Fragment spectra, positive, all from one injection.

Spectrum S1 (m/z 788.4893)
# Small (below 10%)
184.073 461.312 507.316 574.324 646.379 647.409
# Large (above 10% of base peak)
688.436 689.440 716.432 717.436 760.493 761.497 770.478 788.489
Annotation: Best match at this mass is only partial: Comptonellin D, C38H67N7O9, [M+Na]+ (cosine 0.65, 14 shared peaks). tR 4.4 min.

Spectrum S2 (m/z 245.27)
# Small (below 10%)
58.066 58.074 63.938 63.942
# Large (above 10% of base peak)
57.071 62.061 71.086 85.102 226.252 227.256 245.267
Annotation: No confident match or formula. tR 4.7 min.

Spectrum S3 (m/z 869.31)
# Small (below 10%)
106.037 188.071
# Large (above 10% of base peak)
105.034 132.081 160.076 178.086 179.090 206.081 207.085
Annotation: Low-mass fragments fit 160.076 C10H10NO+, 132.081 C9H10N+. tR 4.9 min.

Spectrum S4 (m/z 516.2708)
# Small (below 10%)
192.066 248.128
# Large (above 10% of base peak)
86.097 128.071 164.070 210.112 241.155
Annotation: Low-mass fragments fit 128.071 C6H10NO2+, 86.097 C5H12N+. Possible markers: 86.097 (leucine or isoleucine immonium). tR 4.7 min.

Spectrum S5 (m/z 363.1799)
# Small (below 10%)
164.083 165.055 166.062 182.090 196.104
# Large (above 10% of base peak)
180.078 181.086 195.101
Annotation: Not annotated. tR 4.7 min.

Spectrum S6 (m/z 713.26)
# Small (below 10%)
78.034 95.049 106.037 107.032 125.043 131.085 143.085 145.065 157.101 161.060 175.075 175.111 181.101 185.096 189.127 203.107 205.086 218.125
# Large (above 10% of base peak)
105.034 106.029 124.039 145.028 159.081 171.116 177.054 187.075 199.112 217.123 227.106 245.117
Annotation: Low-mass fragments fit 171.116 C13H15+, 157.101 C12H13+, 124.039 C6H6NO2+, 95.049 C6H7O+, 78.034 C5H4N+. tR 4.6 min.

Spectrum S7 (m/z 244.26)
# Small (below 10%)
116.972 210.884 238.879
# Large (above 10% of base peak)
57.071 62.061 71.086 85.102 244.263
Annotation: No confident match or formula. tR 4.5 min.

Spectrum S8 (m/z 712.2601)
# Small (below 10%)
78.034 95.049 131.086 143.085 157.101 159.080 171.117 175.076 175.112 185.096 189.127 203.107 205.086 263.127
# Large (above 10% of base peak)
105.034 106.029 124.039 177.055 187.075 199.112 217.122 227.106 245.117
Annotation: Low-mass fragments fit 171.117 C13H15+, 131.086 C10H11+, 124.039 C6H6NO2+, 95.049 C6H7O+, 78.034 C5H4N+. tR 4.6 min.

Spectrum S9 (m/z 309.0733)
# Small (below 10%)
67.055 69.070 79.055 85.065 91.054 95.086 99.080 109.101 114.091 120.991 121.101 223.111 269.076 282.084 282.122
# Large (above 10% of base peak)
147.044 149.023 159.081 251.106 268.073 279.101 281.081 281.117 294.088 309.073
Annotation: Low-mass fragments fit 114.091 C6H12NO+, 109.101 C8H13+, 99.080 C6H11O+, 95.086 C7H11+, 91.054 C7H7+, 85.065 C5H9O+, 79.055 C6H7+, 69.070 C5H9+. tR 4.5 min.

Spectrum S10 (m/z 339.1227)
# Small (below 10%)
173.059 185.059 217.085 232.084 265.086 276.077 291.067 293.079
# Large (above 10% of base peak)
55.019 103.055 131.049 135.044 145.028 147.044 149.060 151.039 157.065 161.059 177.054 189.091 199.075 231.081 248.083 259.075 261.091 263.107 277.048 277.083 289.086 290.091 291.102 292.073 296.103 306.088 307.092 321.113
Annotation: Low-mass fragments fit 151.039 C8H7O3+, 103.055 C8H7+. tR 5.0 min.

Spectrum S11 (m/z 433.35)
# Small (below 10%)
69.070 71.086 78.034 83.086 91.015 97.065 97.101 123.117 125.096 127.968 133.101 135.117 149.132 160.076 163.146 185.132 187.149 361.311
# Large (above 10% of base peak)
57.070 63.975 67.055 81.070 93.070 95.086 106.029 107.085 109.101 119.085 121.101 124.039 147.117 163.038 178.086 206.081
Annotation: Low-mass fragments fit 149.132 C11H17+, 147.117 C11H15+, 125.096 C8H13O+, 124.039 C6H6NO2+, 123.117 C9H15+, 119.085 C9H11+, 109.101 C8H13+, 107.085 C8H11+, 97.101 C7H13+, 97.065 C6H9O+, 95.086 C7H11+, 93.070 C7H9+, 83.086 C6H11+, 81.070 C6H9+, 78.034 C5H4N+, 71.086 C5H11+, 69.070 C5H9+, 67.055 C5H7+, 57.070 C4H9+. tR 4.7 min.

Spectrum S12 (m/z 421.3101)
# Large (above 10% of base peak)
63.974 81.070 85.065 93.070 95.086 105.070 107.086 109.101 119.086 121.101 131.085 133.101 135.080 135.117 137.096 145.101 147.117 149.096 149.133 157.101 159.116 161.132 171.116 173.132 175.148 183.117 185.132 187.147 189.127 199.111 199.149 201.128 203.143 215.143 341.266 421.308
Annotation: Low-mass fragments fit 173.132 C13H17+, 171.116 C13H15+, 161.132 C12H17+, 157.101 C12H13+, 149.133 C11H17+, 149.096 C10H13O+, 147.117 C11H15+, 145.101 C11H13+, 137.096 C9H13O+, 135.080 C9H11O+, 131.085 C10H11+, 119.086 C9H11+, 109.101 C8H13+, 107.086 C8H11+, 105.070 C8H9+, 95.086 C7H11+, 93.070 C7H9+, 85.065 C5H9O+, 81.070 C6H9+. tR 4.7 min.

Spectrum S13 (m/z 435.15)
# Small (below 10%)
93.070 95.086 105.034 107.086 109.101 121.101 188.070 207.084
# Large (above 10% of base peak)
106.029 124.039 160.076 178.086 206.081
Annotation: Low-mass fragments fit 124.039 C6H6NO2+, 109.101 C8H13+, 107.086 C8H11+, 95.086 C7H11+. tR 4.8 min.

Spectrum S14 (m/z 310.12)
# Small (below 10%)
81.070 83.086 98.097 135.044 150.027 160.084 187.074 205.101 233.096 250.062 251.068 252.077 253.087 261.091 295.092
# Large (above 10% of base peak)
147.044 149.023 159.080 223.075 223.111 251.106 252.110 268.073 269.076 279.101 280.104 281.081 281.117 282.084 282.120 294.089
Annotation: Probably not a sample metabolite as such: calcium adduct ion, CaC13H22N2O4+. (p = 0.67). tR 4.4 min.

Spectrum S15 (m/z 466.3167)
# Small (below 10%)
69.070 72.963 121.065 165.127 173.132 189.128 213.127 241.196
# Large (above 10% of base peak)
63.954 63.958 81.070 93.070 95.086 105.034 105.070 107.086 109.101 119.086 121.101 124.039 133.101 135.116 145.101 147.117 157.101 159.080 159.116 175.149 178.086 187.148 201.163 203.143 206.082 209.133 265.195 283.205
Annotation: Low-mass fragments fit 173.132 C13H17+, 165.127 C11H17O+, 157.101 C12H13+, 147.117 C11H15+, 145.101 C11H13+, 124.039 C6H6NO2+, 121.065 C8H9O+, 119.086 C9H11+, 109.101 C8H13+, 107.086 C8H11+, 105.070 C8H9+, 95.086 C7H11+, 93.070 C7H9+, 81.070 C6H9+, 69.070 C5H9+. tR 5.0 min.

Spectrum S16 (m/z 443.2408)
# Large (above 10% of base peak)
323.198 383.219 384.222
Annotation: No annotation. tR 4.9 min.

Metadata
Source: Euphorbiaceae
Instrument: Q-Exactive Plus
Preparation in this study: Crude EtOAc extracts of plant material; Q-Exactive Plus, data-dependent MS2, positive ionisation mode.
Material: plant crude extract
Setting: New Caledonia
Method: Q-Exactive Plus, ddMS2, positive mode
Extract: ethyl acetate
Study: New Caledonian Euphorbiaceae part1
